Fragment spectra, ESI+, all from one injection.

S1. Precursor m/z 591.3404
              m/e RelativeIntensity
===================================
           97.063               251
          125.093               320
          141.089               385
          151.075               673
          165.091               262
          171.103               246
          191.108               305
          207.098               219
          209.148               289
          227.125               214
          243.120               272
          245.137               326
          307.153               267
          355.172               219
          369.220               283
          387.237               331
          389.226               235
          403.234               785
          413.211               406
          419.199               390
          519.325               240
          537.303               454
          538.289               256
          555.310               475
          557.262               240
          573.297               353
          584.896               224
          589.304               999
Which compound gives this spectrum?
Fragments with one fitting formula: 165.091 C10H13O2+, 151.075 C9H11O2+. No confident formula. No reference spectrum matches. Retention 4.5 min.

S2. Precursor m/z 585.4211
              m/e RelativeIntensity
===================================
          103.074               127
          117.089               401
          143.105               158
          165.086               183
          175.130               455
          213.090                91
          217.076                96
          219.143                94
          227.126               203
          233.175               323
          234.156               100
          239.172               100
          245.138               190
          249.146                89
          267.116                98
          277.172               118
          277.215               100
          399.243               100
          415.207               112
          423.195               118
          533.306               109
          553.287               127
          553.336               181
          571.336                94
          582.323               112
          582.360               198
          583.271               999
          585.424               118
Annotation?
Best ion formula, uncertain: C29H61O11+. A better scan would help confirm this. Much of the strong signal is not assigned to this ion. Retention 4.6 min.

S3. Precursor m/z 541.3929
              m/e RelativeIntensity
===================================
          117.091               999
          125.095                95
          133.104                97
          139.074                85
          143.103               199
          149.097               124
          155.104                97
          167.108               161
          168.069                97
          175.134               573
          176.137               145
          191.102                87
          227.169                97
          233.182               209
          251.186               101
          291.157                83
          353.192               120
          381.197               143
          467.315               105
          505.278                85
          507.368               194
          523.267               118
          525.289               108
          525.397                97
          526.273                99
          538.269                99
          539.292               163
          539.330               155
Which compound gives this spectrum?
Ion formula C27H57O10+; adduct and structure open. A better scan would help confirm this. Retention 4.5 min.

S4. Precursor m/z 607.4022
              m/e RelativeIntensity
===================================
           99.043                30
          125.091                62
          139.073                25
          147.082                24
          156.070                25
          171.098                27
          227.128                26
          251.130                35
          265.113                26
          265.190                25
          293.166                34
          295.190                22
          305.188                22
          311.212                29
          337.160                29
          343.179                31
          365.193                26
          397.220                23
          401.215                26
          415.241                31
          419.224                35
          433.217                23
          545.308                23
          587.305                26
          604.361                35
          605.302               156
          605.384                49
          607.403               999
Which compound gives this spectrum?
Best ion formula, uncertain: C29H60NaO11+. Another ion of the same compound would help confirm this. Retention 4.6 min.

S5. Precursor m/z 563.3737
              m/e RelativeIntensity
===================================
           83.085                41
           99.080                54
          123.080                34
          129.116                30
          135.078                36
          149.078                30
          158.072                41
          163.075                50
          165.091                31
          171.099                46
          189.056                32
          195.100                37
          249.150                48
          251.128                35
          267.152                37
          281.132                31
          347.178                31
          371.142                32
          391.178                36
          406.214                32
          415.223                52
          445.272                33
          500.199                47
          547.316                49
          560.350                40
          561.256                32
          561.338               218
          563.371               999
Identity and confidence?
Fragments with one fitting formula: 165.091 C10H13O2+, 99.080 C6H11O+. No confident formula. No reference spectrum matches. Retention 4.5 min.

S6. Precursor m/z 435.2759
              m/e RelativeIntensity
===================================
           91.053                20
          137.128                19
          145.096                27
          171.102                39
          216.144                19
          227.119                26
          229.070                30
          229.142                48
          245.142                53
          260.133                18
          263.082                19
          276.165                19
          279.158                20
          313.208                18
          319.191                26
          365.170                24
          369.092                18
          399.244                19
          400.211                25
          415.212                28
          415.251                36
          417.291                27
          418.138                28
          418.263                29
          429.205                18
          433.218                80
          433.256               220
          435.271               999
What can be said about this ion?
Best ion formula, uncertain: C25H39O6+. A better scan would help confirm this. Retention 4.5 min.

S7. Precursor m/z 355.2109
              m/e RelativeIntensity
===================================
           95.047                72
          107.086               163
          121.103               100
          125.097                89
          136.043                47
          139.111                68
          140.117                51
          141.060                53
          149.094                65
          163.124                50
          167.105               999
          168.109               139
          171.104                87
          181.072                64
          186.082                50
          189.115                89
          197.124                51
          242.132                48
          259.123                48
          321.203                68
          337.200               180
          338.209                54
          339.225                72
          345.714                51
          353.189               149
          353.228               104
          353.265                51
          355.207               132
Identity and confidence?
Best ion formula, uncertain: C19H31O6+. Confidence 0.82. Retention 4.5 min.
Possible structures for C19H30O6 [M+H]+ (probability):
- C=C(C)C(=O)OCC(C)(C)C1OCC(CC)(C(C)C(=C)C(=O)O)CO1, p=15%
- CCC(CC(C)(C)C(=O)O)C(=O)OC1CC2CC1C1C(O)C(O)CC21, p=4%
- something else, p=81%
Annotated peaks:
- 355.207 = precursor
- 337.200 = C19H29O5+
- 167.105 = C10H15O2+
- 139.111 = C9H15O+
- 107.086 = C8H11+

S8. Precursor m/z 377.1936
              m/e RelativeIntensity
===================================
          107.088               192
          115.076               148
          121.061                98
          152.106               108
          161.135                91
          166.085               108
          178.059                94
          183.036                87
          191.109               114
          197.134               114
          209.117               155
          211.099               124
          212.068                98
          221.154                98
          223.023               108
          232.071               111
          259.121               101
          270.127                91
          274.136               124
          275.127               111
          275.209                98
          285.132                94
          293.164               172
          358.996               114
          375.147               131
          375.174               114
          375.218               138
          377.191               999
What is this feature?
Best ion formula, uncertain: C19H30NaO6+. Another ion of the same compound would help confirm this. Retention 4.5 min.

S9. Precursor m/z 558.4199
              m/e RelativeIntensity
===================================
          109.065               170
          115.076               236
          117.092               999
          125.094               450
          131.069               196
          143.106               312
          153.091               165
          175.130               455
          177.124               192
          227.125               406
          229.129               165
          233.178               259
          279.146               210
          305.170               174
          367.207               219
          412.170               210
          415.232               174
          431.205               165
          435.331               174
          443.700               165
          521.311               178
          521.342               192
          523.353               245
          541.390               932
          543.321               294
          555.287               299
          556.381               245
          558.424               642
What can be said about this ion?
Fragments with one fitting formula: 143.106 C8H15O2+, 115.076 C6H11O2+. No confident formula. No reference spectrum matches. Retention 4.5 min.

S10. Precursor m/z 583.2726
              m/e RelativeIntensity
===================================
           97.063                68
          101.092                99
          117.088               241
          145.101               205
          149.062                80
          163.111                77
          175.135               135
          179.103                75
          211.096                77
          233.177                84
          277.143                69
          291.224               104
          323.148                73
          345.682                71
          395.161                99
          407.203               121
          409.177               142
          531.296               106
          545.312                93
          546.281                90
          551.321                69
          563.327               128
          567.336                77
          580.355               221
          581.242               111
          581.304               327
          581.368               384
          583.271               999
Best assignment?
Fragments with one fitting formula: 163.111 C11H15O+, 145.101 C11H13+. No confident formula. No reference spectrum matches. Retention 4.5 min.

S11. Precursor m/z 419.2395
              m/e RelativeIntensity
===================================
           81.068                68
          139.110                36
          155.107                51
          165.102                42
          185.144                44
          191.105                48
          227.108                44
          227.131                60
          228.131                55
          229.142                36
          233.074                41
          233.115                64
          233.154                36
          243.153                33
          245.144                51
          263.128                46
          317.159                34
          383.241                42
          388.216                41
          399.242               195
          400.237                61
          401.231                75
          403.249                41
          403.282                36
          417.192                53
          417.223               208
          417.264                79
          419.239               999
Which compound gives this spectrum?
Best ion formula, uncertain: C22H36NaO6+. Retention 4.5 min.

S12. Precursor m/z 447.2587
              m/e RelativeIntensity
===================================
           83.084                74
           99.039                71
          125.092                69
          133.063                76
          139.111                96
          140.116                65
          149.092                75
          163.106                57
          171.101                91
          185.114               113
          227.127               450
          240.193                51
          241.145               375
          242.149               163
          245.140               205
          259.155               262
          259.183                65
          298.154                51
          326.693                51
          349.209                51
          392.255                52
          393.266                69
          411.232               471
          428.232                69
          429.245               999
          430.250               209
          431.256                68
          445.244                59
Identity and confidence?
Best ion formula, uncertain: C23H35N4O5+. A better scan would help confirm this. Retention 4.4 min.

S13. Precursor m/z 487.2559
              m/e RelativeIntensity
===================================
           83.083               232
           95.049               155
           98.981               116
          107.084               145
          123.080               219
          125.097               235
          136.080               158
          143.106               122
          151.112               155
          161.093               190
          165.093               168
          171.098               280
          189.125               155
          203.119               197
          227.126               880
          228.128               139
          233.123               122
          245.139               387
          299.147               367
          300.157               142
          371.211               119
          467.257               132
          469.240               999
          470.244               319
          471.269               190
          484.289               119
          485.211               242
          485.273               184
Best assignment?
Fragments with one fitting formula: 151.112 C10H15O+, 143.106 C8H15O2+, 95.049 C6H7O+. No confident formula. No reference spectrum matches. Retention 4.4 min.

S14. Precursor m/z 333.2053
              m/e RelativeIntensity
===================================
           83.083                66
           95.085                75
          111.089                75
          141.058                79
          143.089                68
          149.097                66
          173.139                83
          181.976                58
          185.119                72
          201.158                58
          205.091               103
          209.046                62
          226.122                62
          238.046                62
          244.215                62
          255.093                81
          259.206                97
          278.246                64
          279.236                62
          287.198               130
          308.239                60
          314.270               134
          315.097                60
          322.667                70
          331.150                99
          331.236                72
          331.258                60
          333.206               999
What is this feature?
Best ion formula, uncertain: C20H29O4+. Retention 4.4 min.

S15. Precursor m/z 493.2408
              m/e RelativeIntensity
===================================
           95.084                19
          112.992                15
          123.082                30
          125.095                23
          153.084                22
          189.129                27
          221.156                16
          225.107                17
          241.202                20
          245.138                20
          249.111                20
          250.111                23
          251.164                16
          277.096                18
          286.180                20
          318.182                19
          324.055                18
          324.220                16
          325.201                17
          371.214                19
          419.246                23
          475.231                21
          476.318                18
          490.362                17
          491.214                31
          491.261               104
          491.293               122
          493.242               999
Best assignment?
Best ion formula, uncertain: C24H38NaO9+. Another ion of the same compound would help confirm this. Retention 4.6 min.
